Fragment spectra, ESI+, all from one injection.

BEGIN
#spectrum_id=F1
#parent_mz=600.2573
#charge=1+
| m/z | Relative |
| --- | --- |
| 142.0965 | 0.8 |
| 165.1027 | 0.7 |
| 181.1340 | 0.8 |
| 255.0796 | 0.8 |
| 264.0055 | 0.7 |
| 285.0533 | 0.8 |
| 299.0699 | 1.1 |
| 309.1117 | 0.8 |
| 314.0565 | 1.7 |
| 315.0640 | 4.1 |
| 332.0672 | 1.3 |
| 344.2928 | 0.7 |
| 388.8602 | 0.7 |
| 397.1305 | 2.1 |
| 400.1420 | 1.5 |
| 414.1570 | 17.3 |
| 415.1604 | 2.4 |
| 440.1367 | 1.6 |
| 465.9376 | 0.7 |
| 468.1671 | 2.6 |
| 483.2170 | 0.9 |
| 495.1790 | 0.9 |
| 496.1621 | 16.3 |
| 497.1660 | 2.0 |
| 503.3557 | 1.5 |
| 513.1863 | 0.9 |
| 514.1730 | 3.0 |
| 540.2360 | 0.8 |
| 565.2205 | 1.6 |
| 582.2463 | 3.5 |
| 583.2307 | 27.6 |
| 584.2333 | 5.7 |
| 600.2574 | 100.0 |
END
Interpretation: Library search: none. No formula scored well. Losses from the precursor: NH3 to 583.2307, H2O to 582.2463. Retention time: 54 s.

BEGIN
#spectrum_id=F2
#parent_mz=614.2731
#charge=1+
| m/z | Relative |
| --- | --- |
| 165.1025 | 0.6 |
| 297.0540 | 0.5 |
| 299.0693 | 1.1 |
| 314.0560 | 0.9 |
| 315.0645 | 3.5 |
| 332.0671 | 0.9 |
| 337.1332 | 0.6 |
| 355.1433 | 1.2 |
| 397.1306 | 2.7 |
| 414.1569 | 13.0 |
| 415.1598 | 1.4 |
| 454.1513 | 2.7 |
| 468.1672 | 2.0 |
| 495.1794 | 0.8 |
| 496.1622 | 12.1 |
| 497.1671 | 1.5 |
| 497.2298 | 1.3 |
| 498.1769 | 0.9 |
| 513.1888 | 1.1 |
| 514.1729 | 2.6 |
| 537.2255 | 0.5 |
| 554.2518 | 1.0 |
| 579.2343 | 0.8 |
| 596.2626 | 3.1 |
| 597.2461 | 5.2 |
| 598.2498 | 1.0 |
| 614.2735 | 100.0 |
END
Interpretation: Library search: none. Formula candidates: C31H40N3O10+, score 0.09. Losses from the precursor: NH3 to 597.2461, H2O to 596.2626. Retention time: 54 s.

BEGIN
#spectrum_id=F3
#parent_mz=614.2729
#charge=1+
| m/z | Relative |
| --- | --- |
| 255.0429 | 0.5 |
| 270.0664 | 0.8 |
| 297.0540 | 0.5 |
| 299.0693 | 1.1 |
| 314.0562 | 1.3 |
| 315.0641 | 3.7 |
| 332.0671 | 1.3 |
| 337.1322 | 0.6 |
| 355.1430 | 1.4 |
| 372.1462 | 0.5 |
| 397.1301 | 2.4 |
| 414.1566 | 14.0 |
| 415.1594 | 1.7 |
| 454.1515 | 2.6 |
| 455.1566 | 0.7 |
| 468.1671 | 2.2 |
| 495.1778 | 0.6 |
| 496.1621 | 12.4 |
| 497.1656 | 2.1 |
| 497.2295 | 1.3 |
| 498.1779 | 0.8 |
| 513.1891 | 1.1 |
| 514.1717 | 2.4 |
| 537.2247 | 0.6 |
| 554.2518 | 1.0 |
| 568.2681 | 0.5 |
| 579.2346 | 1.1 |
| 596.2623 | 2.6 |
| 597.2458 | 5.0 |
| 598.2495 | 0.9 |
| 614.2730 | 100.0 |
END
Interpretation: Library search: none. Formula candidates: C31H40N3O10+, score 0.29. Losses from the precursor: NH3 to 597.2458, H2O to 596.2623. Retention time: 59 s.

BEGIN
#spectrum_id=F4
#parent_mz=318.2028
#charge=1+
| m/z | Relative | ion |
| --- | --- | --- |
| 100.0394 | 2.1 |  |
| 100.0758 | 18.5 | C5H10NO+ |
| 102.0915 | 7.8 | C5H12NO+ |
| 119.1180 | 12.2 | C5H15N2O+ |
| 154.0864 | 6.0 | C8H12NO2+ |
| 182.0814 | 9.7 |  |
| 185.1287 | 8.2 | C9H17N2O2+ |
| 200.0919 | 100.0 | C9H14NO4+ |
| 201.0953 | 4.9 |  |
| 201.1234 | 9.0 | C9H17N2O3+ |
| 318.2027 | 30.6 | precursor |
END
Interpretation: Ion C14H28N3O5+, likely [M+H]+ of C14H27N3O5; structure open. Retention time: 36 s.
Chance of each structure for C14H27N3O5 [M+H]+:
NCCCCCN(O)C(=O)CCC(=O)NCCCCC(=O)O (in silico): 13%
CC(C)C(NC(=O)CCC(=O)N(O)CCCCCN)C(=O)O (in silico): 3%
other: 84%

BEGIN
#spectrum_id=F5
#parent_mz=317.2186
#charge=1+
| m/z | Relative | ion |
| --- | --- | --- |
| 100.0395 | 6.3 | C4H6NO2+ |
| 100.0759 | 44.6 | C5H10NO+ |
| 102.0915 | 29.0 | C5H12NO+ |
| 119.1181 | 35.8 | C5H15N2O+ |
| 132.1021 | 9.8 | C6H14NO2+ |
| 141.0661 | 13.0 | C6H9N2O2+ |
| 153.1025 | 20.0 | C8H13N2O+ |
| 154.0866 | 6.7 | C8H12NO2+ |
| 158.0815 | 2.9 |  |
| 159.0767 | 17.1 | C6H11N2O3+ |
| 165.1024 | 3.1 |  |
| 166.0864 | 3.0 |  |
| 181.0973 | 14.1 |  |
| 185.1286 | 2.8 |  |
| 187.0717 | 14.2 | C7H11N2O4+ |
| 189.1236 | 2.2 |  |
| 197.1286 | 2.0 |  |
| 199.1080 | 100.0 | C9H15N2O3+ |
| 200.0921 | 16.1 | C9H14NO4+ |
| 200.1112 | 6.1 |  |
| 201.1236 | 55.8 | C9H17N2O3+ |
| 202.1268 | 2.8 |  |
| 230.0485 | 5.1 |  |
| 243.1345 | 2.9 |  |
| 247.1292 | 5.3 |  |
| 284.1970 | 3.1 |  |
| 317.2188 | 39.1 | precursor |
END
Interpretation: Ion C14H29N4O4+, likely [M+H]+ of C14H28N4O4; structure open. Retention time: 55 s.
Chance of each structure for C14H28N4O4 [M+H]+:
NCCCCCN(O)C(=O)CCC(=O)NCCCCC=NO (in silico): 22%
other: 78%

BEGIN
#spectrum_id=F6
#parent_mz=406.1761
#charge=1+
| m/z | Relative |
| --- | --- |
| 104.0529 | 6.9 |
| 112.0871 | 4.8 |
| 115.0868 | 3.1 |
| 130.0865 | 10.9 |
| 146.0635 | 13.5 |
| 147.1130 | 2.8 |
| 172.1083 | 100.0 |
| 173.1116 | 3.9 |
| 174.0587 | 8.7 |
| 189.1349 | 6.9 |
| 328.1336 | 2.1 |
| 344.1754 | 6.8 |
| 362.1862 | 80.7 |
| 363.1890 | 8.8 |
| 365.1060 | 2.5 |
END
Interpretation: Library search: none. Formula candidates: C15H28N5O6S+, score 0.16. Losses from the precursor: CO2 to 362.1862. Fragments with one fitting formula: 172.1083 C7H14N3O2+, 130.0865 C6H12NO2+. Retention time: 48 s.

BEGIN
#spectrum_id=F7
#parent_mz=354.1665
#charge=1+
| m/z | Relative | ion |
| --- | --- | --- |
| 100.0759 | 14.5 | C5H10NO+ |
| 102.0550 | 10.2 | C4H8NO2+ |
| 115.0503 | 6.7 | C4H7N2O2+ |
| 120.0809 | 11.8 | C8H10N+ |
| 123.0803 | 2.2 |  |
| 131.0814 | 3.0 |  |
| 143.0818 | 100.0 | C6H11N2O2+ |
| 144.0849 | 2.2 |  |
| 146.0964 | 3.9 |  |
| 161.0924 | 78.4 | C6H13N2O3+ |
| 162.0222 | 9.0 |  |
| 166.0866 | 23.8 | C9H12NO2+ |
| 171.0767 | 17.2 | C7H11N2O3+ |
| 177.1024 | 2.6 |  |
| 178.0863 | 3.9 |  |
| 189.0872 | 8.7 | C7H13N2O4+ |
| 192.0327 | 12.5 |  |
| 194.0482 | 3.7 |  |
| 207.0978 | 7.2 | C7H15N2O5+ |
| 223.1082 | 6.6 | C11H15N2O3+ |
| 229.1336 | 3.1 |  |
| 235.1077 | 3.8 |  |
| 249.1234 | 4.5 | C13H17N2O3+ |
| 261.1235 | 3.7 |  |
| 267.1342 | 4.5 | C13H19N2O4+ (C3H5NO2 lost) |
| 275.1385 | 3.2 |  |
| 279.1345 | 6.9 | C14H19N2O4+ (C2H5NO2 lost) |
| 291.1341 | 12.3 | C15H19N2O4+ (CH5NO2 lost) |
| 336.1559 | 17.3 | C16H22N3O5+ (H2O lost) |
| 354.1663 | 43.2 | precursor |
END
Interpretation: Tentatively Ser-Thr-Phe, CC(O)C(NC(=O)C(N)CO)C(=O)NC(Cc1ccccc1)C(=O)O or a related isomer (C16H23N3O6, [M+H]+). Retention time: 45 s.

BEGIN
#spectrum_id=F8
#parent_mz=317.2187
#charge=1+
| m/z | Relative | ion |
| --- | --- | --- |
| 100.0394 | 7.7 | C4H6NO2+ |
| 100.0758 | 57.9 | C5H10NO+ |
| 102.0915 | 27.8 | C5H12NO+ |
| 119.1181 | 43.1 | C5H15N2O+ |
| 153.1025 | 18.0 | C8H13N2O+ |
| 154.0865 | 8.9 | C8H12NO2+ |
| 165.1026 | 2.3 |  |
| 166.0866 | 2.8 |  |
| 168.1022 | 3.3 |  |
| 181.0974 | 14.6 |  |
| 182.0813 | 7.8 |  |
| 184.1082 | 4.6 | C8H14N3O2+ |
| 185.1287 | 20.1 | C9H17N2O2+ |
| 199.1080 | 95.5 | C9H15N2O3+ |
| 200.0920 | 100.0 | C9H14NO4+ |
| 201.1236 | 61.4 | C9H17N2O3+ |
| 202.1271 | 2.8 |  |
| 215.9721 | 2.5 |  |
| 216.9796 | 2.2 |  |
| 226.1192 | 6.9 |  |
| 230.0485 | 5.7 |  |
| 254.1137 | 2.3 |  |
| 276.0542 | 3.2 |  |
| 284.1974 | 3.1 |  |
| 317.2188 | 39.9 | precursor |
END
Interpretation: Ion C14H29N4O4+, likely [M+H]+ of C14H28N4O4; structure open. Retention time: 44 s.
Chance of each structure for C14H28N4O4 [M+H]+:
NCCCCCN(O)C(=O)CCC(=O)NCCCCC=NO (in silico): 22%
other: 78%

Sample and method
Organism: Streptomyces sp.
Acquired on: Q Exactive
Study design: Culture extracts of about 100 Streptomyces strains grown on ISP-2 agar medium were profiled by untargeted LC-MS/MS to expand public MS/MS data on actinomycete natural products. The design is a survey of many strains, with no treatment comparison.
Medium: ISP-2 agar
Method: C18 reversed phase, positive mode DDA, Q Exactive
Time: 14 days
Material: culture extract
Extract: methanol
Data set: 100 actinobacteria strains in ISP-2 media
